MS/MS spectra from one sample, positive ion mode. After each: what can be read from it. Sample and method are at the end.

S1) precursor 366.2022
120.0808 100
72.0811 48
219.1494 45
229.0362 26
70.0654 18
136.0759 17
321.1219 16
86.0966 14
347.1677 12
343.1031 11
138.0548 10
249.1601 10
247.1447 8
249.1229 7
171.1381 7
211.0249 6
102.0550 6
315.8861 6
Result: Tentatively Thr-Phe-Val, CC(C)C(NC(=O)C(Cc1ccccc1)NC(=O)C(N)C(C)O)C(=O)O or a related isomer (C18H27N3O5, [M+H]+). Retention 1.5 min.
Peak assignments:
  70.0654 C4H8N+
  72.0811 C4H10N+
  86.0966 C5H12N+
  102.0550 C4H8NO2+
  120.0808 C8H10N+
  136.0759 C8H10NO+
  138.0548 C7H8NO2+
  171.1381 C10H19O2+ loss of C8H9N3O3
  219.1494 C13H19N2O+ loss of C5H9NO4
  247.1447 C14H19N2O2+ loss of C4H9NO3
  249.1229 C13H17N2O3+ loss of C5H11NO2
  249.1601 C14H21N2O2+ loss of C4H7NO3

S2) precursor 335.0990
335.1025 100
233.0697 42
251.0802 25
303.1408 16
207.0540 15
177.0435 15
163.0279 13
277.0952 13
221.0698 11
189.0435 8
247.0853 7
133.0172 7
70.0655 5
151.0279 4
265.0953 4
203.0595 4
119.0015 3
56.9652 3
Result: Reads as metal adduct ion. Retention 1.5 min.

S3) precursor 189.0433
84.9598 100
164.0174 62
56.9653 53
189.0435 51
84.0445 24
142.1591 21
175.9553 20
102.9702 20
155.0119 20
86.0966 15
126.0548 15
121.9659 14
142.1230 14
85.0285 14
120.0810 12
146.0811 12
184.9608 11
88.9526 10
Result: Reads as calcium adduct ion (CaC6H13O4+). Retention 1.6 min.

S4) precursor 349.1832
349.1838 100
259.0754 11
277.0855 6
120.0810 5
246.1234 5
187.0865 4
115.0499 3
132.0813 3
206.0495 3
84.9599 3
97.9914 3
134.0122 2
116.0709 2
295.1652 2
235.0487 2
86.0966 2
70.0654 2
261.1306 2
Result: Fragments with one fitting formula: 132.0813 C9H10N+, 120.0810 C8H10N+, 116.0709 C5H10NO2+, 115.0499 C4H7N2O2+, 86.0966 C5H12N+, 70.0654 C4H8N+. Retention 1.5 min.

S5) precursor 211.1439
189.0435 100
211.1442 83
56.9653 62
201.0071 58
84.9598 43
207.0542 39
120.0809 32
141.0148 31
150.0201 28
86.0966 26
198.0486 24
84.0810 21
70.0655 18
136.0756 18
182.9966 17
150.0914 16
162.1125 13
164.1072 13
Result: Ion C11H19N2O2+, likely [M+NH4]+ of C11H15NO2; structure open. Some main peaks are unassigned, so the spectrum may be mixed. Retention 1.5 min.

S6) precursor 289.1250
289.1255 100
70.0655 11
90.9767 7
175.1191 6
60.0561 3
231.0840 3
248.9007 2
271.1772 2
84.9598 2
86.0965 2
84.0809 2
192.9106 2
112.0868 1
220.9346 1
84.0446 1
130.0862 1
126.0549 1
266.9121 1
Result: Fragments with one fitting formula: 112.0868 C5H10N3+, 86.0965 C5H12N+, 84.0809 C5H10N+, 84.0446 C4H6NO+, 70.0655 C4H8N+. Retention 1.4 min.

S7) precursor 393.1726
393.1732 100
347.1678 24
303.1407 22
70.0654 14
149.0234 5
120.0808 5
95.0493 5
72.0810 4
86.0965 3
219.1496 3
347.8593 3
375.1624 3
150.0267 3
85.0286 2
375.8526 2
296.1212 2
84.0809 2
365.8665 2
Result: Tentative composition C19H23F2N4O3+. A better scan would help confirm this. Retention 1.4 min.
Peak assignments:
  70.0654 C4H8N+
  72.0810 C4H10N+
  84.0809 C5H10N+
  85.0286 C4H5O2+
  86.0965 C5H12N+
  120.0808 C8H10N+
  149.0234 C8H5O3+
  150.0267 C9H4F2+•
  296.1212 C14H16F2N3O2+ loss of C5H7NO
  303.1407 C16H17F2N4+ loss of C3H6O3
  347.1678 C18H21F2N4O+ loss of CH2O2
  375.1624 C19H21F2N4O2+ loss of H2O
  393.1732 C19H23F2N4O3+ (precursor)

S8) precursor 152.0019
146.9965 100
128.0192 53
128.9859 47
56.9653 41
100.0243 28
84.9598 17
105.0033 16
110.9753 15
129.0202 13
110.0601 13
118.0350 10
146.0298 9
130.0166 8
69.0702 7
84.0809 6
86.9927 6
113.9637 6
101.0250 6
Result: Reads as metal adduct ion. Retention 1.6 min.

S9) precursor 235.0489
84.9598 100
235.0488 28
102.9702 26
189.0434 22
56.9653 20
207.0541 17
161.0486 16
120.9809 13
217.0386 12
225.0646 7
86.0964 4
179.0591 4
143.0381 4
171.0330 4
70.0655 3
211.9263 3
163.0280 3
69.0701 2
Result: Reads as calcium adduct ion (CaC7H15O6+). Retention 1.5 min.

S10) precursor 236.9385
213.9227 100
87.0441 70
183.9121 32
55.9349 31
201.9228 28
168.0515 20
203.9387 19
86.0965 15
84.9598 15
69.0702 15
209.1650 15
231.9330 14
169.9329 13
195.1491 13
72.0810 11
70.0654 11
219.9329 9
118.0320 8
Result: Reads as inorganic or metal-containing ion. Retention 1.4 min.

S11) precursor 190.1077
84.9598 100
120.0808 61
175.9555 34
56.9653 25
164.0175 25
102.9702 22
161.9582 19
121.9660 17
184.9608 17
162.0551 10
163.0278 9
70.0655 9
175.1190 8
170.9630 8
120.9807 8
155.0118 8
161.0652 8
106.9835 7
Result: Tentative composition C8H16NO4+. A better scan would help confirm this. Some main peaks are unassigned, so the spectrum may be mixed. Retention 1.5 min.

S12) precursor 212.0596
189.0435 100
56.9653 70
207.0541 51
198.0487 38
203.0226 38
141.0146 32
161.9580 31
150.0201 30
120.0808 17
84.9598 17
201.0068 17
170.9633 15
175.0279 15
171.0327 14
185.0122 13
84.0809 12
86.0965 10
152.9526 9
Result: Fragments with one fitting formula: 120.0808 C8H10N+, 86.0965 C5H12N+, 84.0809 C5H10N+. Retention 1.5 min.

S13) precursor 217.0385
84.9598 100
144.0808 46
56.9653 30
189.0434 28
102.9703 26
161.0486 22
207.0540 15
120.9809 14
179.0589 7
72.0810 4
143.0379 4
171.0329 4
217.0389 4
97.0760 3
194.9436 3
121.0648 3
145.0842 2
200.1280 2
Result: Reads as calcium adduct ion (CaC7H13O5+). Retention 1.6 min.

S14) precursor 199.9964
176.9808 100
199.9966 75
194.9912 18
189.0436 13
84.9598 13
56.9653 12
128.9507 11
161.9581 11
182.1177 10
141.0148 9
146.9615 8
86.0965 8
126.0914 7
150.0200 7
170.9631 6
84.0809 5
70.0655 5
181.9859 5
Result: Reads as iron adduct ion (FeC2H9N4O2Na+). A better scan would help confirm this. Retention 1.5 min.

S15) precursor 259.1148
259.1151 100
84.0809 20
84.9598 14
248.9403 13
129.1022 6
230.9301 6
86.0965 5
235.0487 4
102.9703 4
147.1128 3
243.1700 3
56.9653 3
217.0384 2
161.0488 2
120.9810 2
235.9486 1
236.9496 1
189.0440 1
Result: Fragments with one fitting formula: 147.1128 C6H15N2O2+, 129.1022 C6H13N2O+, 86.0965 C5H12N+, 84.0809 C5H10N+. Retention 1.4 min.

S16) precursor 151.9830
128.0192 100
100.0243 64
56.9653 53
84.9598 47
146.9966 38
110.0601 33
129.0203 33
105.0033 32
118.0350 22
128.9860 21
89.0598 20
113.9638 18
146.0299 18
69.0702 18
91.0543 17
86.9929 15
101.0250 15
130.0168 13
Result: No confident match or formula. Retention 1.5 min.

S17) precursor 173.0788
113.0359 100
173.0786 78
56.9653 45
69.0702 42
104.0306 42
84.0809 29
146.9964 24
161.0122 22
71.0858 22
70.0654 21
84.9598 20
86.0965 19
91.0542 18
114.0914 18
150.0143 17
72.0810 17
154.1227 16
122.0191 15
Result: Fragments with one fitting formula: 71.0858 C5H11+, 70.0654 C4H8N+. Retention 1.6 min.

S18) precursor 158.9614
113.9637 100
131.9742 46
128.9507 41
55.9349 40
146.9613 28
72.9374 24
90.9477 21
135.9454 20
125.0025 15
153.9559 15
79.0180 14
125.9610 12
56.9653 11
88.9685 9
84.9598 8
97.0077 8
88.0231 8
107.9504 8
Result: Reads as inorganic or metal-containing ion. Retention 1.5 min.

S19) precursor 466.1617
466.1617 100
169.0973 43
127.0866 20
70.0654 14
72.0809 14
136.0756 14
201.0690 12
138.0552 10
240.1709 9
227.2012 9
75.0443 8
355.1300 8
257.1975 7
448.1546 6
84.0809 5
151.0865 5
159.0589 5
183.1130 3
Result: Fragments with one fitting formula: 169.0973 C8H13N2O2+, 151.0865 C8H11N2O+, 138.0552 C7H8NO2+, 136.0756 C8H10NO+, 127.0866 C6H11N2O+, 84.0809 C5H10N+, 75.0443 C3H7O2+, 72.0809 C4H10N+, 70.0654 C4H8N+. Candidate ion formulas, none certain: C19H29N3NaO7S+, score 0.44; C25H28N3O2S2+, score 0.34. Retention 1.5 min.

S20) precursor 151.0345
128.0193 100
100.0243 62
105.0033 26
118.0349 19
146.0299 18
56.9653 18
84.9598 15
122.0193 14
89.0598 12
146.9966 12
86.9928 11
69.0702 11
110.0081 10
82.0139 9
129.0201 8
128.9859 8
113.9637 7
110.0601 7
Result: Reads as magnesium adduct ion (MgC5H7N2O2+). A better scan would help confirm this. Retention 1.5 min.

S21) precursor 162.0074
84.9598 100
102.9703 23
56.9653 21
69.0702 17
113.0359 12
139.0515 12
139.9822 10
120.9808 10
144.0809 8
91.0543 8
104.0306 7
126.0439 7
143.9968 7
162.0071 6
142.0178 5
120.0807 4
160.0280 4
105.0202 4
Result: Reads as metal adduct ion. Retention 1.5 min.

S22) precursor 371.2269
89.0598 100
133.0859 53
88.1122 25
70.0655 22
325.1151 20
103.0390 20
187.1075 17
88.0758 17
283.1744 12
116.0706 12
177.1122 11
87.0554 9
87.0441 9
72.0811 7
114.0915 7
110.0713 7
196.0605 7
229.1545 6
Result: Fragments with one fitting formula: 116.0706 C5H10NO2+, 114.0915 C6H12NO+, 110.0713 C5H8N3+, 103.0390 C4H7O3+, 89.0598 C4H9O2+, 88.1122 C5H14N+, 88.0758 C4H10NO+, 87.0554 C3H7N2O+, 87.0441 C4H7O2+, 72.0811 C4H10N+, 70.0655 C4H8N+. Retention 1.4 min.

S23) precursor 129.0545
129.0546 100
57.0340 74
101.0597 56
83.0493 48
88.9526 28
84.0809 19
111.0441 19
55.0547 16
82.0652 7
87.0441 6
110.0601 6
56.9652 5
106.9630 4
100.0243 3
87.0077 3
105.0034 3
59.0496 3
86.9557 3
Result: Losses from the precursor: H2O to 111.0441, CO to 101.0597, CH2O2 to 83.0493, C2H2O3 to 55.0547. Fragments with one fitting formula: 111.0441 C6H7O2+, 101.0597 C5H9O2+, 87.0441 C4H7O2+, 83.0493 C5H7O+, 57.0340 C3H5O+, 55.0547 C4H7+. Retention 1.4 min.

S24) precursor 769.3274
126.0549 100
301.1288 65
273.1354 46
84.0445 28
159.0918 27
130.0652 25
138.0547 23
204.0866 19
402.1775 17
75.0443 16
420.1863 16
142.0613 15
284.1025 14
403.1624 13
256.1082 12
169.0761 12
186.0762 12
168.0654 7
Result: Tentative composition C33H49N6O15+. Retention 1.5 min.
Peak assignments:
  75.0443 C3H7O2+
  84.0445 C4H6NO+
  126.0549 C6H8NO2+
  130.0652 C9H8N+
  138.0547 C7H8NO2+
  142.0613 C5H8N3O2+
  159.0918 C10H11N2+
  168.0654 C8H10NO3+
  169.0761 C11H9N2+
  186.0762 C8H12NO4+
  204.0866 C8H14NO5+
  256.1082 C14H14N3O2+
  273.1354 C14H17N4O2+
  284.1025 C15H14N3O3+

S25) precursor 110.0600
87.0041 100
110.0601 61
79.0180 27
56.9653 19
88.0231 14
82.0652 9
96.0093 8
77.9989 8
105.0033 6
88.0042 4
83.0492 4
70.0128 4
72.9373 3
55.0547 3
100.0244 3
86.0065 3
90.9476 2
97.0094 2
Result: Tentative composition C6H8NO+. Possibly formed in the source. Some main peaks are unassigned, so the spectrum may be mixed. Retention 1.6 min.

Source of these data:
Organism: Homo sapiens
Acquired on: Q Exactive
Study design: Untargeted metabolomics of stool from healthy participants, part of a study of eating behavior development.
Sample: method: C18 RP-UHPLC, Q Exactive, positive mode; material: stool; clinical group: healthy; extract: ethanol-water (9:1)
Dataset: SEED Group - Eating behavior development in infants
Tags: Metabolomics
